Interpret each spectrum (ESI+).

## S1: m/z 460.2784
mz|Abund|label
55.0517|37|
74.0964|72|C4H12N+
86.0968|33|
104.1055|34|
109.0977|41|
120.9662|37|
135.1138|37|
137.0567|38|
139.0701|32|
142.0205|40|
142.1653|41|
143.1075|25|
145.9970|76|C2H6NNaO3P+
146.9751|29|
167.1454|32|
171.1018|28|
176.9916|276|C3H7NaO5P+
186.2165|32|
189.0850|38|
194.9996|41|
256.1152|37|
350.6903|31|
393.2961|29|
399.2256|56|C19H37NaO5P+
417.2346|1000|C19H39NaO6P+
418.2412|237|
444.3000|52|
460.2754|105|C21H44NNaO6P+ precursor
Result: A weak lead: LPE O-16:1, C21H44NO6P, [M+Na]+. Estimated probability 0.51. Retention 1068 s.

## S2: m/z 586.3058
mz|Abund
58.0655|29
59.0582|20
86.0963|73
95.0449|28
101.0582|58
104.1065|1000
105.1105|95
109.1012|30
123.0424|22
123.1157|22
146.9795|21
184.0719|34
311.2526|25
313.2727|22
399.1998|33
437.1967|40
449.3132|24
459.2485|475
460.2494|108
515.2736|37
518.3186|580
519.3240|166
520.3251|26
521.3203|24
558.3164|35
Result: By mass alone: 104.1065 C5H14NO+, 86.0963 C5H12N+. Commonly read as 104.1065 (choline), though other structures fit. Retention 1063 s.

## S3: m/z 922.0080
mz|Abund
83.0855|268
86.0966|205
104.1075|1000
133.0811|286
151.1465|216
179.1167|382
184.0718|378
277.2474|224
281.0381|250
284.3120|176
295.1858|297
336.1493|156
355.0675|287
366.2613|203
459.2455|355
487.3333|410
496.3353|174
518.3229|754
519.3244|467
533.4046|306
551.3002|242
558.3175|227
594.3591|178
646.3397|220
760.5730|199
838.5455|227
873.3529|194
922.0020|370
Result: By mass alone: 104.1075 C5H14NO+, 86.0966 C5H12N+, 83.0855 C6H11+. Commonly read as 104.1075 (choline), though other structures fit. Retention 1063 s.

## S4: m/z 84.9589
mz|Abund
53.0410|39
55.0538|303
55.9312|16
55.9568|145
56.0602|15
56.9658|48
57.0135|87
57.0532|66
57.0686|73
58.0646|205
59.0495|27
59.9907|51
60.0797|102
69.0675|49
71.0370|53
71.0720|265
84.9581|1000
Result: No confident match or formula. Retention 1072 s.

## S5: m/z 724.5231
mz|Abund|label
57.0696|135|C4H9+
71.0843|129|C5H11+
74.0954|94|C4H12N+
83.0846|104|C6H11+
85.1004|130|C6H13+
86.0956|235|C5H12N+
88.1132|114|
89.0585|95|
97.0638|177|C6H9O+
102.1275|99|C6H16N+
109.1009|104|C8H13+
125.0945|109|C8H13O+
146.9806|264|
184.0725|639|C5H15NO4P+
203.1801|166|C15H23+
279.2687|92|C19H35O+
361.2713|1000|C23H37O3+
362.2731|233|
364.2618|226|
542.4797|138|
543.4342|111|
585.5269|166|
659.2811|243|
665.4711|112|C38H68NO6P+•
666.4807|295|C38H69NO6P+
667.4290|121|
667.4872|133|C38H70NO6P+•
724.5306|93|C41H75NO7P+ precursor
Result: Tentative composition C41H75NO7P+. Class: Glycerophospholipids. Estimated probability 0.83. Retention 1050 s.

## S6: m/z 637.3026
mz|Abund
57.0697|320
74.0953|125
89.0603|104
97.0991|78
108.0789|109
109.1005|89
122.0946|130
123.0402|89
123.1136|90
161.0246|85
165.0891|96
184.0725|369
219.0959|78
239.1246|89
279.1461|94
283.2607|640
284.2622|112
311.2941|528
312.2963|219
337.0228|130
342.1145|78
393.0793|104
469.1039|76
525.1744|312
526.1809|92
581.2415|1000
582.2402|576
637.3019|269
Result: Precursor loses C4H8 to 581.2415. By mass alone: 109.1005 C8H13+, 89.0603 C4H9O2+, 74.0953 C4H12N+, 57.0697 C4H9+. Retention 1051 s.

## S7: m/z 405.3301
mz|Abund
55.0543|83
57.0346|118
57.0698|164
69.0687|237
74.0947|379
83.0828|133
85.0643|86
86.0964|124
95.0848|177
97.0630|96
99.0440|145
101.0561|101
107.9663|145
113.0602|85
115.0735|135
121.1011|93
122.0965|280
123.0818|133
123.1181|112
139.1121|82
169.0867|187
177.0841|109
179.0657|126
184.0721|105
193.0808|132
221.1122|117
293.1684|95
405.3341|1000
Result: By mass alone: 139.1121 C9H15O+, 122.0965 C8H12N+, 121.1011 C9H13+, 113.0602 C6H9O2+, 95.0848 C7H11+, 86.0964 C5H12N+, 69.0687 C5H9+, 57.0698 C4H9+, 55.0543 C4H7+. Retention 1079 s.

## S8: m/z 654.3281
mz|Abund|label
57.0347|80|
83.0864|80|C6H11+
95.0826|75|
104.1054|77|
123.0395|94|
123.0762|90|
125.0553|49|
125.1331|58|C9H17+
146.9794|72|
155.0686|50|C8H11O3+
184.0725|157|C5H15NO4P+
235.1258|49|
255.1130|52|C13H20O3P+
339.1833|72|C15H33O4P2+
371.1866|59|
379.3319|58|
397.1680|50|C20H31O4P2+
459.2463|99|
471.3071|49|
518.3262|106|
519.3168|53|
525.1807|75|C25H35O8P2+
581.2419|719|C29H43O8P2+
582.2426|311|
583.2501|71|
637.3054|1000|C33H51O8P2+
638.3065|598|C33H52O8P2+•
639.3089|64|
Result: Tentative composition C33H54NO8P2+. The call may need more than this one scan. Estimated probability 0.69. Retention 1051 s.
Ranked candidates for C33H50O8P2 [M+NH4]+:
  CC(C)(C)c1ccc(OP2(=O)OCC3(CO2)COP(=O)(Oc2ccc(C(C)(C)C)cc2C(C)(C)C)OC3)c(C(C)(C)C)c1 34%
  something else 66%

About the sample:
Species named by the depositors: Homo sapiens
Instrument: 6545 Q-TOF LC/MS
Study: Metabolomics Workbench ST001610 - GNPS Control (DMSO 0.1%; v/v) and 10 uM DRB18 treated A549 lung cancer cells in vitro for 48 hours
